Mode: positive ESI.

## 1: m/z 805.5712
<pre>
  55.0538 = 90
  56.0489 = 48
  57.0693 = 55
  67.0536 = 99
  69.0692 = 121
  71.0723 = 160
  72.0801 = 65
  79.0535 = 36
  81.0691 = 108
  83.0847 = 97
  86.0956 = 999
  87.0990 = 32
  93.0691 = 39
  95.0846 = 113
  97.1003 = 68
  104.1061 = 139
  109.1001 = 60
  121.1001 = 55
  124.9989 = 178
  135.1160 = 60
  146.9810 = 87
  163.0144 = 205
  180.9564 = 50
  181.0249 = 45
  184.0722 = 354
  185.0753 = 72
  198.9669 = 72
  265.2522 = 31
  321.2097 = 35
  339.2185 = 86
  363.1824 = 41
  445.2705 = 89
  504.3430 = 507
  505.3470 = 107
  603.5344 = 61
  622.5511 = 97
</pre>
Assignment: Fragments with one fitting formula: 104.1061 C5H14NO+, 86.0956 C5H12N+, 69.0692 C5H9+. No formula scored well. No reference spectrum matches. Retention 15.6 min.

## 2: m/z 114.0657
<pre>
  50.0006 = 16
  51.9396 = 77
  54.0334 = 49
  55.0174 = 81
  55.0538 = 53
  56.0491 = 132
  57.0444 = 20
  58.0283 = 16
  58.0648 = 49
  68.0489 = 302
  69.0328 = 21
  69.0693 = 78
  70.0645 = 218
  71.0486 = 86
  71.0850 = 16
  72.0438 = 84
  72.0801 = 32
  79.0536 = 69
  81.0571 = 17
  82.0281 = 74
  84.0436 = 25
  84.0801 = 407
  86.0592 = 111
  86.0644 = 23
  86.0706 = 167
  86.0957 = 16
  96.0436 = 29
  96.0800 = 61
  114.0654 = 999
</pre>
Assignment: Losses from the precursor: CO to 86.0706. Fragment formulas: 86.0706 C3H8N3+, 72.0438 C3H6NO+, 58.0648 C3H8N+, 56.0491 C3H6N+, 55.0174 C3H3O+, 54.0334 C3H4N+. Likely formula C4H7N3O ([M+H]+, ion C4H8N3O+). Retention 15.6 min.

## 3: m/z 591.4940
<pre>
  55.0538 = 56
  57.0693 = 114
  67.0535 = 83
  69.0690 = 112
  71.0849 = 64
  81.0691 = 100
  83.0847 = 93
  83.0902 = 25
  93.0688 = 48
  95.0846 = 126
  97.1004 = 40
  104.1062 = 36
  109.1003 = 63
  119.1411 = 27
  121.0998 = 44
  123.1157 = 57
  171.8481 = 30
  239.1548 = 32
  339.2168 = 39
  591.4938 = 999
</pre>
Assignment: Main product ions: 95.0846 C7H11+, 83.0847 C6H11+, 81.0691 C6H9+, 69.0690 C5H9+, 67.0535 C5H7+, 57.0693 C4H9+. Likely formula C35H68O5 ([M+Na]+, ion C35H68NaO5+). Retention 15.6 min.

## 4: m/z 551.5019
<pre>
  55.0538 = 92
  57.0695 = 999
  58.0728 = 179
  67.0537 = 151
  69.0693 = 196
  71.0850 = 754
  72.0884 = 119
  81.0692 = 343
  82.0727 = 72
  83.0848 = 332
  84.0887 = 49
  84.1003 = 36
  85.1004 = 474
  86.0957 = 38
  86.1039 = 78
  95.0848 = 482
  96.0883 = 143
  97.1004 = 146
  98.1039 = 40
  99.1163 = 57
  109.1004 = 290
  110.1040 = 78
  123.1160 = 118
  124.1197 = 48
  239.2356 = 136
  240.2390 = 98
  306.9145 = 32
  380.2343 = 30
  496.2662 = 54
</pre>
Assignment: Peaks explained: 71.0850 C5H11+, 57.0695 C4H9+. Ion formula probably C35H67O4+. Retention 15.6 min.

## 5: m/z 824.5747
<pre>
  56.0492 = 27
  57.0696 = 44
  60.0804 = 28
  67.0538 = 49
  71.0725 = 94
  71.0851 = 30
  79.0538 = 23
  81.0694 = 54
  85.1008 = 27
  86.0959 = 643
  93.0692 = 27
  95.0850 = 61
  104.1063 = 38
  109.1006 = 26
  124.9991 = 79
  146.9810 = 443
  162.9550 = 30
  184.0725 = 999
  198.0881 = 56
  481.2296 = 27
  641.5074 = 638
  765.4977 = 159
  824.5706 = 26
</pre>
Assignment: Losses from the precursor: C3H9N to 765.4977. Likely the lipid PC 38:5;O (C46H82NO9P, [M+H]+). This scan alone may not settle the call. Retention 15.6 min.

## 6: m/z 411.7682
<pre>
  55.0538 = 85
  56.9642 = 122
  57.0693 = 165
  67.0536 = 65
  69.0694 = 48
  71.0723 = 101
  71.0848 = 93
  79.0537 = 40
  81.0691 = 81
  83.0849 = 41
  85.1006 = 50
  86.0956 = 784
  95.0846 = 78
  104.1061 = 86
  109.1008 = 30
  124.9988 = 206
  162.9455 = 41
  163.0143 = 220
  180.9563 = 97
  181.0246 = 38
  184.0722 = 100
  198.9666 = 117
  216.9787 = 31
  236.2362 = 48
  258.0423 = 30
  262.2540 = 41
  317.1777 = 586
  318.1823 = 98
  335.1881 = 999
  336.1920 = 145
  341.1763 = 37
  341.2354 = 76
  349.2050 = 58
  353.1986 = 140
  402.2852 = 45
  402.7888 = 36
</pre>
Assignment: Fragments with one fitting formula: 86.0956 C5H12N+, 71.0848 C5H11+, 57.0693 C4H9+. No formula scored well. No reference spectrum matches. Retention 15.7 min.

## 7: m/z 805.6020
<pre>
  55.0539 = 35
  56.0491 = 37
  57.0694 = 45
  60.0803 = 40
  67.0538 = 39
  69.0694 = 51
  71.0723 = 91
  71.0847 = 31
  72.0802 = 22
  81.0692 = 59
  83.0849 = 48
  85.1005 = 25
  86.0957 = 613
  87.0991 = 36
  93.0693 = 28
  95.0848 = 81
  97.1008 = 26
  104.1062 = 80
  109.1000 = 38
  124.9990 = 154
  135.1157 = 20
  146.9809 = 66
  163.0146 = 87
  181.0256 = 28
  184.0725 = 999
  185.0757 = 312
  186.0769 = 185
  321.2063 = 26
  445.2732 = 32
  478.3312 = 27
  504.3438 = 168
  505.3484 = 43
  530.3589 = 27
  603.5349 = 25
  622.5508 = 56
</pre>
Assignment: Fragments with one fitting formula: 104.1062 C5H14NO+, 95.0848 C7H11+, 86.0957 C5H12N+. No formula scored well. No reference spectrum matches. Retention 15.7 min.

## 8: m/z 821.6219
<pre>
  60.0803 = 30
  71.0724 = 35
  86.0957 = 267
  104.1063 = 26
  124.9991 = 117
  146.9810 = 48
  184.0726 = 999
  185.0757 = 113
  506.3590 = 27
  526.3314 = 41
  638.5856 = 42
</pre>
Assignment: Likely the lipid PC O-40:6 (C48H86NO7P, [M+H]+). The selected precursor is its M+1 isotope peak. Retention 15.7 min.

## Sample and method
Organism: Homo sapiens
Instrument: Orbitrap Fusion Lumos
Study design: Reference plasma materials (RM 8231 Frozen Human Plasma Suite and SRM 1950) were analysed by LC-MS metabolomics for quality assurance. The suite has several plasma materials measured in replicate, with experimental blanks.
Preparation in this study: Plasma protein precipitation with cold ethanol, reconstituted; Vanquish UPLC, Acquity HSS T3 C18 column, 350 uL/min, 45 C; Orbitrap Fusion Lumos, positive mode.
Material: plasma (NIST RM 8231 suite)
Group: suite 3 material C
Extract: cold ethanol protein precipitation
Method: C18 HSS T3, positive mode
Dataset: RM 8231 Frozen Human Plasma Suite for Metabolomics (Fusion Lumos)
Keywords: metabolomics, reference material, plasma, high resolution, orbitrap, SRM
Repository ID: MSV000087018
